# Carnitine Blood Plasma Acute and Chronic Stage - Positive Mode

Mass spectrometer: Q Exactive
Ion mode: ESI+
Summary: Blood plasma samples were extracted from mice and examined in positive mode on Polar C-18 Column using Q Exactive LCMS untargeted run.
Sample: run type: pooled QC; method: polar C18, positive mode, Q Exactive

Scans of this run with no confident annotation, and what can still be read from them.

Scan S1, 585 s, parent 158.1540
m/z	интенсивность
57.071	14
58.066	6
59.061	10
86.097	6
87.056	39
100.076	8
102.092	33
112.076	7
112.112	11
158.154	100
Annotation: Ion C9H20NO+, likely [M+H]+ of C9H19NO; structure open.
Peak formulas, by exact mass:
- 57.071 = C4H9+
- 58.066 = C3H8N+
- 86.097 = C5H12N+
- 100.076 = C5H10NO+
- 102.092 = C5H12NO+
- 112.112 = C7H14N+
- 158.154 = C9H20NO+ precursor

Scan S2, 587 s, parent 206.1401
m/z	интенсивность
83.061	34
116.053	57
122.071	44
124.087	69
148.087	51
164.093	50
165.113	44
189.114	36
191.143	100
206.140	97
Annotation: Ion formula C10H16N5+; adduct and structure open. A better scan would help confirm this.
Peak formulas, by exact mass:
- 83.061 = C4H7N2+
- 122.071 = C6H8N3+
- 124.087 = C6H10N3+
- 148.087 = C8H10N3+
- 164.093 = C7H10N5+
- 165.113 = C8H13N4+
- 189.114 = C10H13N4+
- 206.140 = C10H16N5+ precursor

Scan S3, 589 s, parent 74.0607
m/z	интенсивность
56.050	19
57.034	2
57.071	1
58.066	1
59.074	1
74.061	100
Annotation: Best ion formula, uncertain: C3H8NO+.
Peak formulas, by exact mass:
- 56.050 = C3H6N+
- 57.034 = C3H5O+
- 74.061 = C3H8NO+ precursor
Possible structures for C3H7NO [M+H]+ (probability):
- 2-aminoprop-2-en-1-ol, C=C(N)CO 0.15
- N-Methylacetamide, CNC(C)=O 0.11
- Propanamide, CCC(N)=O 0.09
- 3-aminoprop-2-en-1-ol, NC=CCO 0.08
- Aminoacetone, CC(=O)CN 0.07
- other 0.50

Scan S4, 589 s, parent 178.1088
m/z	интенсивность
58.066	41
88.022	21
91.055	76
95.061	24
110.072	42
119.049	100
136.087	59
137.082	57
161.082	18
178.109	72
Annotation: Ion formula C8H12N5+; adduct and structure open.
Peak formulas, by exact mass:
- 58.066 = C3H8N+
- 95.061 = C5H7N2+
- 110.072 = C5H8N3+
- 136.087 = C7H10N3+
- 137.082 = C6H9N4+
- 161.082 = C8H9N4+
- 178.109 = C8H12N5+ precursor

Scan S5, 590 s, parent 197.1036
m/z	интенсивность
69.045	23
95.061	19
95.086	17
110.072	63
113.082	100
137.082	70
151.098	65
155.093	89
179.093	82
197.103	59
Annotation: Ion C8H13N4O2+, likely [M+H]+ of C8H12N4O2; structure open.
Peak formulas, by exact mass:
- 69.045 = C3H5N2+
- 95.061 = C5H7N2+
- 110.072 = C5H8N3+
- 113.082 = C4H9N4+
- 137.082 = C6H9N4+
- 151.098 = C7H11N4+
- 155.093 = C6H11N4O+
- 179.093 = C8H11N4O+
- 197.103 = C8H13N4O2+ precursor

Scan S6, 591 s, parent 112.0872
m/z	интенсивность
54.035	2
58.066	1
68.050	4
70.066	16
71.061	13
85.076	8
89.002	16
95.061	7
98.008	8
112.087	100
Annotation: Ion formula C5H10N3+; adduct and structure open.
Peak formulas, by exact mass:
- 54.035 = C3H4N+
- 58.066 = C3H8N+
- 68.050 = C4H6N+
- 70.066 = C4H8N+
- 71.061 = C3H7N2+
- 85.076 = C4H9N2+
- 95.061 = C5H7N2+
- 112.087 = C5H10N3+ precursor

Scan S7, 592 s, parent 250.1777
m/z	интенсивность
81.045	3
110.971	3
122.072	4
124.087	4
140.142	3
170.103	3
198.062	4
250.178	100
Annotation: Ion formula C13H25NNaO2+; adduct and structure open. Another ion of the same compound would help confirm this.

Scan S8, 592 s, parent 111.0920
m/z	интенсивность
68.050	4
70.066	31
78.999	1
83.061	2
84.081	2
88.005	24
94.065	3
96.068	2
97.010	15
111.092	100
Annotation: Ion formula C6H11N2+; adduct and structure open.
